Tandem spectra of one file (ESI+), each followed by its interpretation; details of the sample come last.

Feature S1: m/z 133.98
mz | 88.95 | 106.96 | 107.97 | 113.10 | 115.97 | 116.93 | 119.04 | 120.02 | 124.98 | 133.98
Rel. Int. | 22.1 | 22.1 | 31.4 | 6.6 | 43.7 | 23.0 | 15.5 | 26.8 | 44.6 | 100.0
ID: Reads as inorganic or metal-containing ion. (p = 0.65). tR 664 s.

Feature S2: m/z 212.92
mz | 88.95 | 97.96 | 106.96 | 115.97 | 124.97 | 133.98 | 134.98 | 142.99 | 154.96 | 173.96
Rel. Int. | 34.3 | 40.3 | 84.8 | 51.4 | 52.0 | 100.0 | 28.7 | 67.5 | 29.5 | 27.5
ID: Reads as inorganic or metal-containing ion. (p = 0.65). tR 680 s.

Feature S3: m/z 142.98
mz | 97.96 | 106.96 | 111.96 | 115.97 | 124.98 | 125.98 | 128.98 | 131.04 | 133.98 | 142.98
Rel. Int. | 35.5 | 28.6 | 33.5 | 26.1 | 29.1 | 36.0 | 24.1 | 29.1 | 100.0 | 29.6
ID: Reads as inorganic or metal-containing ion. (p = 0.65). tR 699 s.

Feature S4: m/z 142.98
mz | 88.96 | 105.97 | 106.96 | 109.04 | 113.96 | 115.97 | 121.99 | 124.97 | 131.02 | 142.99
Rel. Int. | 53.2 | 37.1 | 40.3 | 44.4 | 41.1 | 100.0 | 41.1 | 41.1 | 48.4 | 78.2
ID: Reads as inorganic or metal-containing ion. (p = 0.65). tR 702 s.

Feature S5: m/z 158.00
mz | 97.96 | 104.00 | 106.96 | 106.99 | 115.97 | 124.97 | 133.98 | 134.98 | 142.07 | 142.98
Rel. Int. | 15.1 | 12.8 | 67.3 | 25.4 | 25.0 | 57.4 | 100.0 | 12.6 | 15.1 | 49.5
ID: Reads as inorganic or metal-containing ion. (p = 0.80). tR 718 s.

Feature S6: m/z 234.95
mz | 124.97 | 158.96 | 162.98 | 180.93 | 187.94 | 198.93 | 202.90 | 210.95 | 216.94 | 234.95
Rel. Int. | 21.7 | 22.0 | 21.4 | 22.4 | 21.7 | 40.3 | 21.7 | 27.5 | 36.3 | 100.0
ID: Reads as inorganic or metal-containing ion. (p = 0.65). tR 723 s.

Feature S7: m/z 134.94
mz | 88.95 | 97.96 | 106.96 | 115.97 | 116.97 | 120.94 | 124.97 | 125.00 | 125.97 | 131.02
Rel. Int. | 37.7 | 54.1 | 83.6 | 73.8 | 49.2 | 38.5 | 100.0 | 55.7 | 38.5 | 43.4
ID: Reads as inorganic or metal-containing ion. (p = 0.65). tR 725 s.

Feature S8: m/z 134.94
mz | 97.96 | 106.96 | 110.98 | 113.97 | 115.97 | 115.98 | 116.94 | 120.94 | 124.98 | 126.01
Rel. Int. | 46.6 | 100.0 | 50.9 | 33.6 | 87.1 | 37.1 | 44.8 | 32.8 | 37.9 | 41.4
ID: Reads as inorganic or metal-containing ion. (p = 0.65). tR 729 s.

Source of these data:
Organism: Mus musculus
Acquired on: maXis
Material: brain
Project: Autism MIA mouse model 20140808
Keywords: proteomics
Repository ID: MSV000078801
